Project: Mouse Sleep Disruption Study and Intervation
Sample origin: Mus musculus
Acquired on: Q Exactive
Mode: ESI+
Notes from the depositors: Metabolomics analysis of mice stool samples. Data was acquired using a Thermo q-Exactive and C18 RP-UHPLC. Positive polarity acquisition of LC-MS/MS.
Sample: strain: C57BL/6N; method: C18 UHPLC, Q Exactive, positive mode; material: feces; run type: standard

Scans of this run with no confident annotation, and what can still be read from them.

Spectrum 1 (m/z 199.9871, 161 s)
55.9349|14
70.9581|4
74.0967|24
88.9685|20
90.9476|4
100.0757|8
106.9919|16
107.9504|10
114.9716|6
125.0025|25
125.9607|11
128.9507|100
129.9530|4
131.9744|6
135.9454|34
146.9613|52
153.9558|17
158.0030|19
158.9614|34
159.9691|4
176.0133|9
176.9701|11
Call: Likely inorganic or metal-containing ion. (p = 0.80)

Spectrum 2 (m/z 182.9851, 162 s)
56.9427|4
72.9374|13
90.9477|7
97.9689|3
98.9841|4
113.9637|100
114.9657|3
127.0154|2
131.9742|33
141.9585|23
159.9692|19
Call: Likely inorganic or metal-containing ion. (p = 0.80)

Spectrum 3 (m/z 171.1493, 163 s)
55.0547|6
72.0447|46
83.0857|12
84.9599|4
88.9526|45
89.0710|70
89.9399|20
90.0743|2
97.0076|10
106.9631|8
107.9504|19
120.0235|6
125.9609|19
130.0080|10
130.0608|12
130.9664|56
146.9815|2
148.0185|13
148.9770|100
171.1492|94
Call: Tentative composition C9H19N2O+. Some main peaks are unassigned, so the spectrum may be mixed.

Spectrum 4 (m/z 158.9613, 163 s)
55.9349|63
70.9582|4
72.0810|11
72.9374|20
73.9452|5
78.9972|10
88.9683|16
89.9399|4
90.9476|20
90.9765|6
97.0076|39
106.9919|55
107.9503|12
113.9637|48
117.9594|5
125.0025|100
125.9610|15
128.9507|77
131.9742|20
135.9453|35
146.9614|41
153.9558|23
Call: Likely inorganic or metal-containing ion. (p = 0.80)

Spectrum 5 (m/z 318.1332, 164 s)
163.0992|13 <C10H13NO+•>
200.1069|4 <C13H14NO+>
228.1019|7 <C14H14NO2+>
244.0614|3
244.0970|4 <C14H14NO3+>
272.0913|85 <C15H14NO4+>
273.0951|12
290.1017|100 <C15H16NO5+>
290.1348|4
291.1056|18
318.1333|72 <C17H20NO5+ (precursor)>
Call: Likely formula C17H19NO5 ([M+H]+, ion C17H20NO5+). (p = 0.88)

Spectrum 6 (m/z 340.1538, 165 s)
58.0656|100 <C3H8N+>
80.9480|6
102.0913|24 <C5H12NO+>
179.0855|7 <C14H11+>
239.0699|8 <C15H11O3+>
259.1186|8
305.0695|7
322.1433|17 <C20H20NO3+>
323.1467|5
340.1487|10
Call: Composition C20H22NO4+; not identified further. A better scan would help confirm this. (p = 0.94)

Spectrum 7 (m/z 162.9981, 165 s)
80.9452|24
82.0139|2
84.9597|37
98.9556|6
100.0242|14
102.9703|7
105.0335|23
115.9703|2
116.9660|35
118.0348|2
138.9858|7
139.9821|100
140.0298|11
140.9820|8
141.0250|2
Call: Likely inorganic or metal-containing ion. A better scan would help confirm this. (p = 0.78)

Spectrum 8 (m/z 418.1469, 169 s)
74.0965|5 <C4H12N+>
85.1013|4 <C6H13+>
90.9767|52
149.0234|6 <C8H5O3+>
152.1192|4
204.1019|5 <C12H14NO2+>
220.9340|17
222.1117|16 <C12H16NO3+>
250.1070|19 <C13H16NO4+>
272.0892|100 <C13H15NNaO4+>
273.0907|14
282.9046|18
350.8906|7
400.1371|46 <C19H23NNaO7+>
401.1376|6
418.1465|7 <C19H25NNaO8+ (precursor)>
Call: Likely formula C19H25NO8 ([M+Na]+, ion C19H25NNaO8+). Another ion of the same compound would help confirm this. (p = 0.82)

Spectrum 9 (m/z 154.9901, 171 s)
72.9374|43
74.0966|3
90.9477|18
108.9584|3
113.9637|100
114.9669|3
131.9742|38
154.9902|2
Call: Likely inorganic or metal-containing ion. (p = 0.80)

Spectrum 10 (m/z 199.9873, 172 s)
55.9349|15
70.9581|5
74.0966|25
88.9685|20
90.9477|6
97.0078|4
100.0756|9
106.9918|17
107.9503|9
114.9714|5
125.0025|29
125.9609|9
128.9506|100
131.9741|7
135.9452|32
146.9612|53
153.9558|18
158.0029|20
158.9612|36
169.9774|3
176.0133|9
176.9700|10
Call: Likely inorganic or metal-containing ion. (p = 0.80)

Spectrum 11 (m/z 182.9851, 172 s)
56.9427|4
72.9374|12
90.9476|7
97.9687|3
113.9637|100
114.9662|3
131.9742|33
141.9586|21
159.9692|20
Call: Likely inorganic or metal-containing ion. (p = 0.80)

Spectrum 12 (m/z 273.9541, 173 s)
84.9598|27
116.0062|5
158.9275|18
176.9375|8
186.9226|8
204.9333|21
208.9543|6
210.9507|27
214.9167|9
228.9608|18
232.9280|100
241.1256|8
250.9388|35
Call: Likely inorganic or metal-containing ion. (p = 0.80)

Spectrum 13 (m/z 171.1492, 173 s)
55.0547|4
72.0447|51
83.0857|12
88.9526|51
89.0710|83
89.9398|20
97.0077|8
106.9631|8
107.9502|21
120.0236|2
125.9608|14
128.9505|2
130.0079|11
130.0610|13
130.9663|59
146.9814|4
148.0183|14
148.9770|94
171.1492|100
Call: Tentative composition C9H19N2O+. Some main peaks are unassigned, so the spectrum may be mixed.

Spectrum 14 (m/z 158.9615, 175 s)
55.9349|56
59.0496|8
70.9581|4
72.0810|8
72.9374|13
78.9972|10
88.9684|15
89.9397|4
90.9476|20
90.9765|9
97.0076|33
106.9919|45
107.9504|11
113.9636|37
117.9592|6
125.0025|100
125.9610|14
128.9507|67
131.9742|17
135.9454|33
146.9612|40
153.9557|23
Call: Likely inorganic or metal-containing ion. (p = 0.80)

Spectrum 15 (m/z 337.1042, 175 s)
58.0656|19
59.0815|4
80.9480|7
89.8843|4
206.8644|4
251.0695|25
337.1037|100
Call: Composition C18H18NaO5+; not identified further. Another ion of the same compound would help confirm this.
